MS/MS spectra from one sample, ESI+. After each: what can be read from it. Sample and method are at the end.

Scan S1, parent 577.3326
89.0596=1.000 (C4H9O2+),133.0858=0.629 (C6H13O3+),57.0701=0.527 (C4H9+),277.2162=0.306 (C18H29O2+),165.0909=0.235 (C10H13O2+),121.0648=0.229 (C8H9O+),275.1253=0.219 (C14H20NaO4+),125.0958=0.215 (C8H13O+),233.1905=0.207 (C16H25O+),227.1271=0.190 (C12H19O4+),177.1119=0.178 (C8H17O4+),109.1010=0.174 (C8H13+),107.0854=0.171 (C8H11+),87.0440=0.158 (C4H7O2+),559.3907=0.154,95.0853=0.149 (C7H11+),189.1119=0.146 (C9H17O4+),123.0419=0.142 (C5H8NaO2+)
Annotation?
Best ion formula, uncertain: C30H50NaO9+. This scan alone may not settle the call. It comes off at 6.6 min.

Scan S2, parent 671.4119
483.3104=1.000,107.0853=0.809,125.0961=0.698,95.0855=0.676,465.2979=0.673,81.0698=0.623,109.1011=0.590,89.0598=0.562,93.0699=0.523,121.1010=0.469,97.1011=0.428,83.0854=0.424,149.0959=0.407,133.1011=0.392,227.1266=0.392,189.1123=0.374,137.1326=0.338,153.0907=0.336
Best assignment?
Low-mass fragments fit 149.0959 C10H13O+, 137.1326 C10H17+, 133.1011 C10H13+, 125.0961 C8H13O+, 121.1010 C9H13+, 109.1011 C8H13+, 107.0853 C8H11+, 97.1011 C7H13+, 95.0855 C7H11+, 93.0699 C7H9+, 89.0598 C4H9O2+, 83.0854 C6H11+, 81.0698 C6H9+. Tentative formulas, best first: C37H60NaO9+ 0.20. It comes off at 6.6 min.

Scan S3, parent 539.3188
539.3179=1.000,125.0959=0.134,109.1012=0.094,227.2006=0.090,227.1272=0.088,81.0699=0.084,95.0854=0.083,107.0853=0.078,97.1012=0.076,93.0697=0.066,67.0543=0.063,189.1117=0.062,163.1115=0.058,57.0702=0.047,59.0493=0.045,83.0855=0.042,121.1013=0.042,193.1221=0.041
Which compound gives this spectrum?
Low-mass fragments fit 163.1115 C11H15O+, 125.0959 C8H13O+, 121.1013 C9H13+, 109.1012 C8H13+, 107.0853 C8H11+, 97.1012 C7H13+, 95.0854 C7H11+, 93.0697 C7H9+, 83.0855 C6H11+, 81.0699 C6H9+, 67.0543 C5H7+, 59.0493 C3H7O+, 57.0702 C4H9+. Tentative formulas, best first: C29H47O9+ 0.25. It comes off at 6.6 min.

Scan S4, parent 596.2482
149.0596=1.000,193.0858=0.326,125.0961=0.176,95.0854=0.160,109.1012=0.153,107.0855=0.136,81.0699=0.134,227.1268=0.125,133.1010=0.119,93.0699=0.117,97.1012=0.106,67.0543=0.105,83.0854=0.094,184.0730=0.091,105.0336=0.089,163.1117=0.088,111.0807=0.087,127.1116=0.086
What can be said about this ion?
Tentative formulas, best first: C32H38NO10+ 0.62. If C32H38NO10+: peaks explained: 227.1268 C12H19O4+, 193.0858 C11H13O3+, 163.1117 C11H15O+, 149.0596 C9H9O2+, 133.1010 C10H13+, 127.1116 C8H15O+, 125.0961 C8H13O+, 111.0807 C7H11O+, 109.1012 C8H13+, 107.0855 C8H11+, 105.0336 C7H5O+, 97.1012 C7H13+, 95.0854 C7H11+, 93.0699 C7H9+, 83.0854 C6H11+, 81.0699 C6H9+, 67.0543 C5H7+. It comes off at 6.7 min.

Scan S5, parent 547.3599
547.3630=1.000 (precursor),163.0751=0.334 (C10H11O2+),149.0595=0.185 (C9H9O2+),105.0334=0.096 (C7H5O+),89.0596=0.044,351.1425=0.043,347.2186=0.033 (C19H32NaO4+),71.0855=0.033 (C5H11+),57.0702=0.032 (C4H9+),431.2776=0.032 (C24H40NaO5+),125.0959=0.030 (C8H13O+),193.0856=0.029 (C11H13O3+),227.1278=0.028 (C12H19O4+),95.0854=0.028 (C7H11+),405.2609=0.025 (C22H38NaO5+),107.0855=0.025 (C8H11+),113.0594=0.022 (C6H9O2+),97.1012=0.021 (C7H13+)
Which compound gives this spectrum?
Ion C30H52NaO7+, likely [M+Na]+ of C30H52O7; structure open. It comes off at 6.7 min.
Structure candidates for C30H52O7 [M+Na]+, most likely first: CC(CO)C1CCC(C)(C2CCC(C)(C3CCC(C4(C)CCC(C5(C)CCC(C(C)(C)O)O5)O4)O3)O2)O1: 6%; CC(C)(O)C=CCC(C)(O)C1CCC(C)(C2CCC(C3(C)CCC(C(C)(O)CC=CC(C)(C)O)O3)O2)O1: 5%; CC(C)(O)C1CCC(C)(C2CCC(C)(C3CCC(C4(C)CCC(C5(C)CCC(C(C)(C)O)O5)O4)O3)O2)O1: 4%; none of these: 85%

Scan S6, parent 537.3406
537.3402=1.000 (precursor),125.0960=0.134 (C8H13O+),293.2108=0.130 (C18H29O3+),275.2005=0.102 (C18H27O2+),97.1011=0.094 (C7H13+),189.1122=0.087 (C9H17O4+),227.1276=0.085 (C12H19O4+),107.0854=0.070 (C8H11+),245.1376=0.060 (C12H21O5+),71.0856=0.053 (C5H11+),109.1011=0.052 (C8H13+),81.0698=0.049 (C6H9+),83.0853=0.046 (C6H11+),67.0543=0.045 (C5H7+),519.3303=0.043 (C28H48NaO7+),95.0854=0.043 (C7H11+),99.0803=0.038 (C6H11O+),93.0698=0.037 (C7H9+)
What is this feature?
Tentatively CC(C)(C)CC(C)(C)c1ccc(OCCOCCOCCOCCOCCOCCOCCO)cc1 (C28H50O8, [M+Na]+). Another ion of the same compound would help confirm this. It comes off at 6.7 min.

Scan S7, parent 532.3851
89.0596=1.000,133.0858=0.695,57.0701=0.537 (C4H9+),163.0750=0.458 (C10H11O2+),515.3566=0.419 (C28H51O8+),105.0334=0.336 (C7H5O+),277.2158=0.333 (C18H29O2+),121.0647=0.309 (C8H9O+),165.0908=0.305 (C10H13O2+),403.2319=0.291 (C20H35O8+),233.1898=0.247 (C16H25O+),177.1126=0.220,125.0958=0.207 (C8H13O+),149.0594=0.177 (C9H9O2+),95.0854=0.167 (C7H11+),93.0699=0.146 (C7H9+),209.1156=0.145,147.0804=0.142 (C10H11O+)
Which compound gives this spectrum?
Tentatively CC(C)(C)CC(C)(C)c1ccc(OCCOCCOCCOCCOCCOCCOCCO)cc1 (C28H50O8, [M+NH4]+). Class: Benzene and substituted derivatives. This scan alone may not settle the call. It comes off at 6.7 min.
Structure candidates for C28H50O8 [M+NH4]+, most likely first: CC(C)(C)CC(C)(C)c1ccc(OCCOCCOCCOCCOCCOCCOCCO)cc1: 66%; none of these: 34%

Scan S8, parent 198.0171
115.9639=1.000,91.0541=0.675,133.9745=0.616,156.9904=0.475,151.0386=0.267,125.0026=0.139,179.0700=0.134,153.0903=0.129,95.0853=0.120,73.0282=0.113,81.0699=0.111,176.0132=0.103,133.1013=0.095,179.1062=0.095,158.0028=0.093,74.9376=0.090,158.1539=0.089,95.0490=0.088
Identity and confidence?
Low-mass fragments fit 73.0282 C3H5O2+. It comes off at 6.7 min.

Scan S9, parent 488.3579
93.0698=1.000 (C7H9+),89.0596=0.838,59.0494=0.614 (C3H7O+),133.0857=0.551,419.1766=0.521,57.0701=0.486 (C4H9+),471.3326=0.471 (C26H47O7+),359.2060=0.440 (C18H31O7+),105.0333=0.413 (C7H5O+),121.0647=0.401 (C8H9O+),165.0906=0.390 (C10H13O2+),163.0754=0.358 (C10H11O2+),107.0854=0.287 (C8H11+),125.0959=0.274 (C8H13O+),111.0803=0.259 (C7H11O+),277.2151=0.258,109.1010=0.224 (C8H13+),91.0540=0.214 (C7H7+)
Which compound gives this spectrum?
Tentatively CC(C)(C)CC(C)(C)c1ccc(OCCOCCOCCOCCOCCOCCO)cc1 (C26H46O7, [M+NH4]+). It comes off at 6.7 min.
Structure candidates for C26H46O7 [M+NH4]+, most likely first: CC(C)(C)CC(C)(C)c1ccc(OCCOCCOCCOCCOCCOCCO)cc1: 68%; none of these: 32%

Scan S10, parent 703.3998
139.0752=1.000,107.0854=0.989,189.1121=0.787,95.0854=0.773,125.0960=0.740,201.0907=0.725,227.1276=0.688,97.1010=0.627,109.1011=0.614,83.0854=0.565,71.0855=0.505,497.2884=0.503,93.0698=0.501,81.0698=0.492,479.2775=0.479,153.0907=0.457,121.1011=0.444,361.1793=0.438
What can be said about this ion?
Low-mass fragments fit 125.0960 C8H13O+, 121.1011 C9H13+, 109.1011 C8H13+, 107.0854 C8H11+, 97.1010 C7H13+, 95.0854 C7H11+, 93.0698 C7H9+, 83.0854 C6H11+, 81.0698 C6H9+, 71.0855 C5H11+. Tentative formulas, best first: C46H55O6+ 0.15. It comes off at 6.7 min.

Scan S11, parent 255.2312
105.0334=1.000,111.0439=0.894,83.0855=0.341 (C6H11+),95.0855=0.295 (C7H11+),201.0042=0.284,69.0700=0.254 (C5H9+),81.0699=0.249 (C6H9+),57.0702=0.246 (C4H9+),109.1009=0.242 (C8H13+),71.0855=0.232 (C5H11+),93.0698=0.216 (C7H9+),121.1011=0.210 (C9H13+),237.1852=0.194,107.0855=0.187 (C8H11+),219.2095=0.168 (C16H27+),211.0609=0.167,97.1012=0.163 (C7H13+),135.1167=0.157 (C10H15+)
What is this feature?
Ion formula C16H31O2+; adduct and structure open. Class: Fatty Acyls. It comes off at 6.7 min.

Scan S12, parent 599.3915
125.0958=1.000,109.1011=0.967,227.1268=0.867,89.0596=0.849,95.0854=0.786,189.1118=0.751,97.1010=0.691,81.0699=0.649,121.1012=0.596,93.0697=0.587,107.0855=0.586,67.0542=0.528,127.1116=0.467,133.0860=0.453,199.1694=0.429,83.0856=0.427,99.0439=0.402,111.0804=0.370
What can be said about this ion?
Low-mass fragments fit 133.0860 C6H13O3+, 127.1116 C8H15O+, 125.0958 C8H13O+, 121.1012 C9H13+, 111.0804 C7H11O+, 109.1011 C8H13+, 107.0855 C8H11+, 99.0439 C5H7O2+, 97.1010 C7H13+, 95.0854 C7H11+, 93.0697 C7H9+, 89.0596 C4H9O2+, 83.0856 C6H11+, 81.0699 C6H9+, 67.0542 C5H7+. Tentative formulas, best first: C29H60O10P+ 0.22; C34H56NaO7+ 0.20. It comes off at 6.7 min.

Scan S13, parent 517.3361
125.0959=1.000 (C8H13O+),57.0701=0.995 (C4H9+),83.0854=0.871 (C6H11+),499.3261=0.802 (C27H47O8+),127.1117=0.777 (C8H15O+),189.1117=0.753 (C9H17O4+),227.1274=0.737 (C12H19O4+),213.1116=0.685 (C11H17O4+),175.0966=0.673 (C8H15O4+),357.2268=0.635 (C19H33O6+),201.1481=0.596 (C11H21O3+),111.0804=0.564 (C7H11O+),97.1012=0.517 (C7H13+),343.2482=0.493 (C19H35O5+),371.2426=0.478 (C20H35O6+),245.1379=0.456 (C12H21O5+),55.0545=0.411 (C4H7+),355.2107=0.410 (C19H31O6+)
Which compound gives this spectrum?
Best ion formula, uncertain: C27H49O9+. It comes off at 6.7 min.

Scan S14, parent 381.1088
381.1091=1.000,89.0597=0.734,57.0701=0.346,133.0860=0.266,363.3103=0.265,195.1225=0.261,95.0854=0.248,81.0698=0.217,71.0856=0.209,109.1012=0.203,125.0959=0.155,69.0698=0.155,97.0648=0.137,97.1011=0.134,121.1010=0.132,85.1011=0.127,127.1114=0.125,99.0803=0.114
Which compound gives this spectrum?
Low-mass fragments fit 133.0860 C6H13O3+, 127.1114 C8H15O+, 125.0959 C8H13O+, 121.1010 C9H13+, 109.1012 C8H13+, 99.0803 C6H11O+, 97.1011 C7H13+, 97.0648 C6H9O+, 95.0854 C7H11+, 89.0597 C4H9O2+, 85.1011 C6H13+, 81.0698 C6H9+, 71.0856 C5H11+, 69.0698 C5H9+, 57.0701 C4H9+. Tentative formulas, best first: C19H22ClO6+ 0.12. It comes off at 6.7 min.

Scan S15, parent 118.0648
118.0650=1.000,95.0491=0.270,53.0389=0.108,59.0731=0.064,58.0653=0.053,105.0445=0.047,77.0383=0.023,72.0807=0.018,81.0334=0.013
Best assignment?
Best ion formula, uncertain: C8H8N+. It comes off at 6.7 min.

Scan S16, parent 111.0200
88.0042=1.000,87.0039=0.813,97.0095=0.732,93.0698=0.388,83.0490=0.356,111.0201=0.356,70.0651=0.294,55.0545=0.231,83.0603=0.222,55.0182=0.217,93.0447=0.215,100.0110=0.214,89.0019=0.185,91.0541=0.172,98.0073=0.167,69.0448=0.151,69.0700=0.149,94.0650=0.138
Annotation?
Low-mass fragments fit 55.0182 C3H3O+. It comes off at 6.7 min.

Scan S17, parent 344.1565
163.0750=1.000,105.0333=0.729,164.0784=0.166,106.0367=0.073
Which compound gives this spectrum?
Tentatively Di(propylene glycol) dibenzoate, CC(COCC(C)OC(=O)c1ccccc1)OC(=O)c1ccccc1 (C20H22O5, [M+H]+). Class: Benzene and substituted derivatives. The selected precursor is its M+1 isotope peak. It comes off at 6.7 min.

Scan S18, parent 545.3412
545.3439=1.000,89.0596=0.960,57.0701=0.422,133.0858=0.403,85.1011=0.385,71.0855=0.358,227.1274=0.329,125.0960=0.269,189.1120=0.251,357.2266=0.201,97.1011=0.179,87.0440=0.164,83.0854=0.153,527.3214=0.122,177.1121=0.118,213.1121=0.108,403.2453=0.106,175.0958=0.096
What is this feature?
Low-mass fragments fit 133.0858 C6H13O3+, 125.0960 C8H13O+, 97.1011 C7H13+, 89.0596 C4H9O2+, 87.0440 C4H7O2+, 85.1011 C6H13+, 83.0854 C6H11+, 71.0855 C5H11+, 57.0701 C4H9+. Tentative formulas, best first: C27H49N2O9+ 0.13. It comes off at 6.7 min.

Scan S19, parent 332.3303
119.0854=1.000 (C9H11+),332.3306=0.643 (precursor),212.2370=0.208 (C14H30N+),58.0653=0.066 (C3H8N+),149.0595=0.055,120.0886=0.049,91.0541=0.024
What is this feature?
[M]+ of C23H42N; probably dodecyl-[(4-ethylphenyl)methyl]-dimethylazanium, CCCCCCCCCCCC[N+](C)(C)Cc1ccc(CC)cc1 or a near isomer. It comes off at 6.7 min.
Structure candidates for C23H42N [M]+, most likely first: dodecyl-[(4-ethylphenyl)methyl]-dimethylazanium, CCCCCCCCCCCC[N+](C)(C)Cc1ccc(CC)cc1: 72%; none of these: 28%

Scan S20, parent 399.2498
199.0728=1.000 (C6H16O5P+),57.0701=0.593 (C4H9+ from *CCCC),299.1613=0.472 (C12H28O6P+ from *OP(=O)(OCCOCCCC)OCCOCCCC),101.0960=0.443 (C6H13O+ from *CCOCCCC),83.0854=0.284 (C6H11+),55.0545=0.237 (C4H7+),143.0103=0.142 (C2H8O5P+),98.9840=0.122 (H4O4P+),399.2483=0.105 (precursor),59.0493=0.056 (C3H7O+),124.9997=0.050 (C2H6O4P+),200.0760=0.039,300.1649=0.038,243.0989=0.033,225.0878=0.026,142.1224=0.026
Best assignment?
[M+H]+ of C18H39O7P, probably Tri(butoxyethyl)phosphate, CCCCOCCOP(=O)(OCCOCCCC)OCCOCCCC. Class: Organic phosphoric acids and derivatives. It comes off at 6.8 min.
Structure candidates for C18H39O7P [M+H]+, most likely first: Tri(butoxyethyl)phosphate, CCCCOCCOP(=O)(OCCOCCCC)OCCOCCCC: 80%; none of these: 20%

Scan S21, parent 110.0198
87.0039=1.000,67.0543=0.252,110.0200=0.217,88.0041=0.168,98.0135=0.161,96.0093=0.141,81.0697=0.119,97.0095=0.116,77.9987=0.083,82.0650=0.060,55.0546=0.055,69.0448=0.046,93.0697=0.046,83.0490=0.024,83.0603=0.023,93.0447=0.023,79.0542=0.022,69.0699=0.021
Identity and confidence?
Not annotated. It comes off at 6.8 min.

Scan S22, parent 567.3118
567.3118=1.000 (precursor),149.0596=0.135 (C9H9O2+),393.2245=0.098 (C20H34NaO6+),379.2082=0.098 (C19H32NaO6+),89.0596=0.094 (C4H9O2+),423.1980=0.076 (C20H32NaO8+),211.0939=0.069 (C9H16NaO4+),197.0782=0.060 (C8H14NaO4+),133.0859=0.057 (C6H13O3+),125.0961=0.055 (C8H13O+),57.0701=0.048 (C4H9+),227.1275=0.047 (C12H19O4+),71.0855=0.041 (C5H11+),189.1119=0.041 (C9H17O4+),193.0855=0.039 (C11H13O3+),109.1012=0.036 (C8H13+),81.0698=0.033 (C6H9+),127.1115=0.032 (C8H15O+)
What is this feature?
Best ion formula, uncertain: C28H48NaO10+. It comes off at 6.8 min.

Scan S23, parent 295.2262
277.2157=1.000 (C18H29O2+),151.1115=0.468 (C10H15O+),81.0698=0.308 (C6H9+),93.0698=0.308 (C7H9+),107.0854=0.258 (C8H11+),95.0490=0.257 (C6H7O+),67.0543=0.246 (C5H7+),69.0699=0.245 (C5H9+),133.1010=0.186 (C10H13+),161.1322=0.182 (C12H17+),95.0854=0.180 (C7H11+),109.1011=0.155 (C8H13+),79.0542=0.155 (C6H7+),147.1167=0.155 (C11H15+),81.0334=0.152 (C5H5O+),121.1011=0.146 (C9H13+),135.1167=0.145 (C10H15+),71.0855=0.143 (C5H11+)
Identity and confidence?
Ion C18H31O3+, likely [M+H]+ of C18H30O3; structure open. It comes off at 6.8 min.

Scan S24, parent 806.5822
89.0596=1.000 (C4H9O2+),133.0858=0.554 (C6H13O3+),57.0701=0.241 (C4H9+),85.1011=0.235 (C6H13+),71.0855=0.230 (C5H11+),177.1120=0.199 (C8H17O4+),87.0440=0.130 (C4H7O2+),117.0909=0.103 (C6H13O2+),73.0648=0.098 (C4H9O+),130.0862=0.068,243.2319=0.065 (C15H31O2+),287.2576=0.046 (C17H35O3+),806.5824=0.046 (precursor),131.0702=0.044 (C6H11O3+),221.1380=0.044 (C10H21O5+),99.1167=0.042 (C7H15+),97.1011=0.038,107.0703=0.030
What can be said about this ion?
[M+NH4]+ of C39H80O15; a weak lead is CCCCCCCCCCCOCCOCCOCCOCCOCCOCCOCCOCCOCCOCCOCCOCCOCCOCCO or something close to it. It comes off at 6.8 min.
Structure candidates for C39H80O15 [M+NH4]+, most likely first: CCCCCCCCCCCOCCOCCOCCOCCOCCOCCOCCOCCOCCOCCOCCOCCOCCOCCO: 38%; none of these: 62%

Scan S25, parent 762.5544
89.0596=1.000 (C4H9O2+),133.0858=0.523 (C6H13O3+),57.0701=0.252 (C4H9+),71.0855=0.246 (C5H11+),85.1011=0.229 (C6H13+),177.1120=0.203 (C8H17O4+),87.0440=0.135 (C4H7O2+),117.0909=0.092 (C6H13O2+),73.0647=0.091 (C4H9O+),227.1275=0.070 (C12H19O4+),243.2316=0.065 (C15H31O2+),130.0861=0.062,97.1012=0.061 (C7H13+),125.0960=0.044 (C8H13O+),287.2579=0.044 (C17H35O3+),762.5567=0.041 (precursor),131.0702=0.039,221.1377=0.038
Which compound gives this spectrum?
Ion C37H80NO14+, likely [M+NH4]+ of C37H76O14; structure open. Class: Organooxygen compounds. It comes off at 6.8 min.
Structure candidates for C37H76O14 [M+NH4]+, most likely first: CCCCCCCCCCCOCCOCCOCCOCCOCCOCCOCCOCCOCCOCCOCCOCCOCCO: 46%; none of these: 54%

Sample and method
Source given for the study: built environment
Mass spectrometer: Q Exactive
Setting: office building
Method: C18 positive ESI Q Exactive Plus
Surface location: floor_addIfOfficeOrLab
Extract: 50% ethanol
Material: linoleum surface swab
Project: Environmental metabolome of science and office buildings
